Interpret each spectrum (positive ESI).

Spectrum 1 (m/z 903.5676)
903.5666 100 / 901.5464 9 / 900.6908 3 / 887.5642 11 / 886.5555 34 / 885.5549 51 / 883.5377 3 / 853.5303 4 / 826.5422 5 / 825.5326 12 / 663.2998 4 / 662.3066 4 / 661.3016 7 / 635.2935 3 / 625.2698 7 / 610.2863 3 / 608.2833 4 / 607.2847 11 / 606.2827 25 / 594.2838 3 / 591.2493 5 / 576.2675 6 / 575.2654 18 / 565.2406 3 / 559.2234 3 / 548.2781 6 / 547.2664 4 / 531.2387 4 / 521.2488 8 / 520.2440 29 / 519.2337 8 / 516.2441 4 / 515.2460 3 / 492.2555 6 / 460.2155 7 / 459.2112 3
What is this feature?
Ion formula probably C55H75N4O7+. This spectrum alone may not be enough to confirm it. Confidence 0.54. Observed at 8.7 min.
Annotated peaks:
460.2155 = C31H28N2O2+•
492.2555 = C36H32N2+•
520.2440 = C29H34N3O6+
559.2234 = C35H31N2O5+
575.2654 = C35H35N4O4+
591.2493 = C36H35N2O6+
606.2827 = C36H38N4O5+•
661.3016 = C39H41N4O6+
825.5326 = C53H69N4O4+ (loss of C2H6O3)
885.5549 = C55H73N4O6+ (loss of H2O)
903.5666 = C55H75N4O7+ (precursor)

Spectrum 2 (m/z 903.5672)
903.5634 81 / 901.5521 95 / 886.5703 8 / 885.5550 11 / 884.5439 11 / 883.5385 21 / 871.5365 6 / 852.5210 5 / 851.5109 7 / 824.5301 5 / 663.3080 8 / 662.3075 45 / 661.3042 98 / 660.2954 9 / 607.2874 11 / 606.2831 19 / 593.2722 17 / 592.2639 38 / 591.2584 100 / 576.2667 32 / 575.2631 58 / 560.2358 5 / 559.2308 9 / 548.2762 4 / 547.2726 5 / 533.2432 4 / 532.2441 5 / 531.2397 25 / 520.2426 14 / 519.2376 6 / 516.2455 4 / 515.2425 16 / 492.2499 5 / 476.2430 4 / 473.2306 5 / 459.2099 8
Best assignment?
Ion formula probably C55H75N4O7+. This spectrum alone may not be enough to confirm it. Confidence 0.51. Observed at 9.1 min.
Annotated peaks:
459.2099 = C36H27+
476.2430 = C29H34NO5+
492.2499 = C28H34N3O5+
515.2425 = C32H35O6+
520.2426 = C29H34N3O6+
531.2397 = C33H31N4O3+
548.2762 = C31H38N3O6+
575.2631 = C32H37N3O7+•
591.2584 = C35H35N4O5+
606.2831 = C36H38N4O5+•
660.2954 = C41H42NO7+
661.3042 = C41H43NO7+•
851.5109 = C54H67N4O5+ (loss of CH8O2)
871.5365 = C54H71N4O6+ (loss of CH4O)
884.5439 = C55H72N4O6+•
885.5550 = C55H73N4O6+ (loss of H2O)
903.5634 = C55H75N4O7+ (precursor)

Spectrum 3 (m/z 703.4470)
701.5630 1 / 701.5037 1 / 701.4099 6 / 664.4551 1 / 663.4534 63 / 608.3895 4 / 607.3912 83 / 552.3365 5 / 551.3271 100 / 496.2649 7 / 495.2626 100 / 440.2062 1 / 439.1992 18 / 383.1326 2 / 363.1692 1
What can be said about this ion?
Ion formula probably C42H65NaO5P+. Confidence 0.87. Observed at 8.5 min.
Annotated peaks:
495.2626 = C28H41NaO4P+
607.3912 = C38H56O4P+ (loss of C4H9NaO)
663.4534 = C42H64O4P+ (loss of HNaO)

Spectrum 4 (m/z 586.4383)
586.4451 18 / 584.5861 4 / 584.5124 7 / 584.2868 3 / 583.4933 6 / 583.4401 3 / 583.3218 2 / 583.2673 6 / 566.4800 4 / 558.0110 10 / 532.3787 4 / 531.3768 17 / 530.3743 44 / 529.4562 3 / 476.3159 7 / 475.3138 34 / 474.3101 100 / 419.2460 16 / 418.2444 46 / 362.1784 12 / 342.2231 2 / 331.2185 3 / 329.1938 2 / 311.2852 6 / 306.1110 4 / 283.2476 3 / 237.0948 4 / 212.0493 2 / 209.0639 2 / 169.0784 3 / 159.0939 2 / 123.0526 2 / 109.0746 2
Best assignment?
Ion formula probably C36H61NO3P+. This scan alone may not settle the call. Observed at 7.9 min.

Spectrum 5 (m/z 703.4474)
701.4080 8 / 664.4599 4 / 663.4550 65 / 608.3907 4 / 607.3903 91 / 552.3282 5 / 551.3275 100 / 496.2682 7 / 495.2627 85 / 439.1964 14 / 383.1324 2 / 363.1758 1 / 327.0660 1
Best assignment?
Ion formula probably C42H65NaO5P+. Confidence 0.87. Observed at 8.4 min.
Annotated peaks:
495.2627 = C28H41NaO4P+
663.4550 = C42H64O4P+ (loss of HNaO)

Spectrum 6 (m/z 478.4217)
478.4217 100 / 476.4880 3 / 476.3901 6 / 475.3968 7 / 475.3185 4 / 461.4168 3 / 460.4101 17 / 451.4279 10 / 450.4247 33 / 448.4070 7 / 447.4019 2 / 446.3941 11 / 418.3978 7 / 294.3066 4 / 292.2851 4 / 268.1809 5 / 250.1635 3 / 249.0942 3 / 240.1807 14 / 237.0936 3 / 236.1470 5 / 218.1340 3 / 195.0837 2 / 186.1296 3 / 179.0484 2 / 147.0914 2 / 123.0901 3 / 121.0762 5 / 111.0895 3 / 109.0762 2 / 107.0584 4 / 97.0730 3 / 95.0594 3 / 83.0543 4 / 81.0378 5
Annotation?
Neutral losses: H2O to 460.4101, CH4O to 446.3941. Fragments with one fitting formula: 147.0914 C9H11N2+, 121.0762 C7H9N2+, 109.0762 C6H9N2+. Formula: undetermined. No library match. Observed at 7.9 min.

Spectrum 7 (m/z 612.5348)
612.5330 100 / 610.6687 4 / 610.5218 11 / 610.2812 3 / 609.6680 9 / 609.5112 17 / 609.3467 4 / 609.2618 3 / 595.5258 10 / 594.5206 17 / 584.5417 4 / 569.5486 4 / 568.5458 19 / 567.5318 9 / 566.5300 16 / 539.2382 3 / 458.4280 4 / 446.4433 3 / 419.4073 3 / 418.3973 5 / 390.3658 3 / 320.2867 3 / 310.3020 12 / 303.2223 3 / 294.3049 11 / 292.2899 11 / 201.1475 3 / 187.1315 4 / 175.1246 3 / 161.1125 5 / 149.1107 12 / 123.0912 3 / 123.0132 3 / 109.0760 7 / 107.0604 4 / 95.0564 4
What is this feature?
Fragments with one fitting formula: 123.0912 C7H11N2+, 109.0760 C6H9N2+, 107.0604 C6H7N2+. Formula: undetermined. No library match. Observed at 9.0 min.

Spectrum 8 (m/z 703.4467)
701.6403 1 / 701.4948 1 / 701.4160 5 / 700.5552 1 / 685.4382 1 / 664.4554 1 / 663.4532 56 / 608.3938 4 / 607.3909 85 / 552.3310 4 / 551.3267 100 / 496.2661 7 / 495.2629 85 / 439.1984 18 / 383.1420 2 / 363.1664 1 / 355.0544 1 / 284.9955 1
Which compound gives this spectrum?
Ion formula probably C42H65NaO5P+. Confidence 0.87. Observed at 8.5 min.
Annotated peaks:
495.2629 = C28H41NaO4P+
551.3267 = C32H49NaO4P+ (loss of C10H16O)
607.3909 = C38H56O4P+ (loss of C4H9NaO)

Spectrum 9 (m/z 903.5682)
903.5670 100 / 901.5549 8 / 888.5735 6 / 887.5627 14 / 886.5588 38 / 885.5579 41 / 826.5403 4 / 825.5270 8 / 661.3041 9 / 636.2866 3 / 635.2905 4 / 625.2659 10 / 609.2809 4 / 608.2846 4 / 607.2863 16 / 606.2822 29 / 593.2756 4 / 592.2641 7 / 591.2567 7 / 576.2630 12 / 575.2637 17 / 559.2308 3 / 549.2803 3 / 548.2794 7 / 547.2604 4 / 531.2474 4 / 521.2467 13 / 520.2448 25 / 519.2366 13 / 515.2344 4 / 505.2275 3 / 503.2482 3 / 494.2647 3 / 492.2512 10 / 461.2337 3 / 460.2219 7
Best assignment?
Ion formula probably C55H75N4O7+. This spectrum alone may not be enough to confirm it. Confidence 0.52. Observed at 8.7 min.
Annotated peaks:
460.2219 = C27H30N3O4+
494.2647 = C28H36N3O5+
515.2344 = C34H31N2O3+
520.2448 = C29H34N3O6+
531.2474 = C31H35N2O6+
547.2604 = C35H35N2O4+
548.2794 = C36H38NO4+
575.2637 = C35H35N4O4+
576.2630 = C36H36N2O5+•
593.2756 = C35H37N4O5+
606.2822 = C36H38N4O5+•
625.2659 = C35H37N4O7+
661.3041 = C41H43NO7+•
825.5270 = C50H71N3O7+•
886.5588 = C55H74N4O6+•
903.5670 = C55H75N4O7+ (precursor)

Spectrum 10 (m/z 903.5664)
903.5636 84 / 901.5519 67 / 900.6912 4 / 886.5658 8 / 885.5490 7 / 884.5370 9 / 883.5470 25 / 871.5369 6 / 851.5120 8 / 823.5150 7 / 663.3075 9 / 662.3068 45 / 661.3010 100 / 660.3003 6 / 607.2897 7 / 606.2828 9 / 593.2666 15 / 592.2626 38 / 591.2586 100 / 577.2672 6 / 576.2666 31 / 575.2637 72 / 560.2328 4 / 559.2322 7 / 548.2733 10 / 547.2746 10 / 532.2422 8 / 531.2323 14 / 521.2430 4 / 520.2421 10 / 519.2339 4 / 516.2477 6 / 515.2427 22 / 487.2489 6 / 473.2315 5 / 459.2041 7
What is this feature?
Ion formula probably C55H75N4O7+. This spectrum alone may not be enough to confirm it. Confidence 0.53. Observed at 9.0 min.
Annotated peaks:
473.2315 = C30H33O5+
575.2637 = C35H35N4O4+
591.2586 = C35H35N4O5+
607.2897 = C36H39N4O5+
661.3010 = C39H41N4O6+
823.5150 = C53H67N4O4+ (loss of C2H8O3)
851.5120 = C54H67N4O5+ (loss of CH8O2)
871.5369 = C54H71N4O6+ (loss of CH4O)
903.5636 = C55H75N4O7+ (precursor)

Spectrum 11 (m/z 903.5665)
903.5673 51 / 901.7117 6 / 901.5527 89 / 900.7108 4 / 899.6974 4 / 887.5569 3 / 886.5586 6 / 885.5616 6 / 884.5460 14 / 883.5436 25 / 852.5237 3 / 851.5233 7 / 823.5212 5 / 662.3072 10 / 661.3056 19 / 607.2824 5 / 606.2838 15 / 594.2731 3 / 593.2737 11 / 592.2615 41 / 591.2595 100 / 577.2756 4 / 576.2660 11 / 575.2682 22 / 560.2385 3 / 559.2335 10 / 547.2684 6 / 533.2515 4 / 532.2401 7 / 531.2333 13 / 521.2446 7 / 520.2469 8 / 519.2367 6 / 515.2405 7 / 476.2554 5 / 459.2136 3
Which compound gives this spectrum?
Ion formula probably C55H75N4O7+. This spectrum alone may not be enough to confirm it. Observed at 9.2 min.

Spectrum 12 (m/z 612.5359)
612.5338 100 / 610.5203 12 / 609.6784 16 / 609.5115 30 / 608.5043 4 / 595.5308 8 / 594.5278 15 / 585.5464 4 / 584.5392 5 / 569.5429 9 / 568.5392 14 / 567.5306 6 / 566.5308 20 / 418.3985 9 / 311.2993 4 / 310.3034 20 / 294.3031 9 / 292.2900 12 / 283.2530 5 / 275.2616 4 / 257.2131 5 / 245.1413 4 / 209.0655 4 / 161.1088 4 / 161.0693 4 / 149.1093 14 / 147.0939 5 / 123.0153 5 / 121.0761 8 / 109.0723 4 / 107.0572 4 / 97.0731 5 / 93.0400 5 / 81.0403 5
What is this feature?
Neutral losses: CO to 584.5392. Fragments with one fitting formula: 121.0761 C7H9N2+. Formula: undetermined. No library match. Observed at 9.0 min.

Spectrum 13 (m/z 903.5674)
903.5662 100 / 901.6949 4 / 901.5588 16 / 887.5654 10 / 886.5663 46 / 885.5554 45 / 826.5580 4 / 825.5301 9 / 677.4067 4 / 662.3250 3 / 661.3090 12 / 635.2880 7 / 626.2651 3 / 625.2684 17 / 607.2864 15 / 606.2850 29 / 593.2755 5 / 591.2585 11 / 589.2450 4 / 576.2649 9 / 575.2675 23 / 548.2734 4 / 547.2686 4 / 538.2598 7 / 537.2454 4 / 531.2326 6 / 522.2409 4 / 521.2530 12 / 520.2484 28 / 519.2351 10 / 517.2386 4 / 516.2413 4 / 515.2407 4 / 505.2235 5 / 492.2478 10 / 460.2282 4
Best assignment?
Ion formula probably C55H75N4O7+. This scan alone may not settle the call. Observed at 8.7 min.

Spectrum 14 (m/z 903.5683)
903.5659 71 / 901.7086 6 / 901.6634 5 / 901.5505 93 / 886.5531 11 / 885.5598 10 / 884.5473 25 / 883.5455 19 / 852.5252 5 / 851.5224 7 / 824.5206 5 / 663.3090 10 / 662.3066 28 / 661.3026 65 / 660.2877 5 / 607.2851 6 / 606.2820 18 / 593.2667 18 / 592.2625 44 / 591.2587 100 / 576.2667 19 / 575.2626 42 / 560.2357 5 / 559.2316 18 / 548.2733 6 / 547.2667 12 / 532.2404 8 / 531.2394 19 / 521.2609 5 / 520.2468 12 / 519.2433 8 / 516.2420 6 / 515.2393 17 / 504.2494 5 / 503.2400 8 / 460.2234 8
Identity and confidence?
Ion formula probably C55H75N4O7+. This spectrum alone may not be enough to confirm it. Confidence 0.53. Observed at 9.1 min.
Annotated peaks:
460.2234 = C27H30N3O4+
504.2494 = C29H34N3O5+
547.2667 = C31H37N3O6+•
559.2316 = C31H33N3O7+•
575.2626 = C32H37N3O7+•
591.2587 = C35H35N4O5+
606.2820 = C36H38N4O5+•
661.3026 = C39H41N4O6+
824.5206 = C50H70N3O7+ (loss of C5H5N)
884.5473 = C55H72N4O6+•
903.5659 = C55H75N4O7+ (precursor)

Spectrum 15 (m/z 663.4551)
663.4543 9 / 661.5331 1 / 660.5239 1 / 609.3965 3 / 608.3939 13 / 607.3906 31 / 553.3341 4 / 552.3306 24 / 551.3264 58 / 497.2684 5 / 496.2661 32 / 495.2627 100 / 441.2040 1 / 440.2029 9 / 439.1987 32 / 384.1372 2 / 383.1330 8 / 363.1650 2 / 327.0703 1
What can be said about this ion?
The ion is C42H64O4P+. This scan alone may not settle the call. Observed at 8.3 min.

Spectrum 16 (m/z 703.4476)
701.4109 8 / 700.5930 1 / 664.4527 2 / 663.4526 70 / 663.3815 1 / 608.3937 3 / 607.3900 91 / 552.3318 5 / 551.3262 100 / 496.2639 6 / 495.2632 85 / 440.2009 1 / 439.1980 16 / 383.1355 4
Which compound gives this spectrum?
Ion formula probably C42H65NaO5P+. Confidence 0.87. Observed at 8.5 min.
Annotated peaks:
495.2632 = C28H41NaO4P+
551.3262 = C32H49NaO4P+ (loss of C10H16O)

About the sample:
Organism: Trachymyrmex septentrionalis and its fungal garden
Acquired on: impact HD
Material: fungus garden
Extract: dichloromethane:methanol 2:1
Latitude and longitude as deposited: 39.87 N, 74.53 W
Data set: Trachymyrmex septentrionalis fungus gardens - NJ2017-NC2019
